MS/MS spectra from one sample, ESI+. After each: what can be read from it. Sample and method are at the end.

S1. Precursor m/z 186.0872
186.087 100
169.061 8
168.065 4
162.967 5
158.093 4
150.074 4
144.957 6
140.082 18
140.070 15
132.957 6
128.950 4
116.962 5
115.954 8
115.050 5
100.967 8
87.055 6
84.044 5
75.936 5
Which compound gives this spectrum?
The ion is C7H12N3O3+. Elutes at 44 s.

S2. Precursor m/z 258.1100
258.113 23 C8H21NO6P+ (precursor)
254.824 2
241.082 6
224.164 2
223.072 4 C8H16O5P+
217.068 4
184.073 4 C5H15NO4P+
130.050 10 C5H8NO3+
129.066 7
125.000 7 C2H6O4P+
114.877 2
104.107 100 C5H14NO+
96.923 2
96.044 6 C5H6NO+
86.096 5 C5H12N+
84.044 26 C4H6NO+
60.081 2
Annotation?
Best ion formula, uncertain: C8H21NO6P+. Elutes at 46 s.

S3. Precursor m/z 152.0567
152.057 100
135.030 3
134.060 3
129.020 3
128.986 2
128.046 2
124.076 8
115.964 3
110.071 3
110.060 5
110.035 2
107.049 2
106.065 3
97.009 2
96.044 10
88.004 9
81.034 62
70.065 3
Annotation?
The ion is C5H6N5O+. Elutes at 60 s.

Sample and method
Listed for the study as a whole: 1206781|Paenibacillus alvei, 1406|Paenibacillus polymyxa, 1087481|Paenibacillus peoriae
Instrument: Q Exactive
Extract: methanol-water 1:1
Material: spent coffee grounds
Method: C18 positive mode Q Exactive
Time: 2 days
Treatment: uninoculated control
Study: Paenibacillus in spent coffee grounds
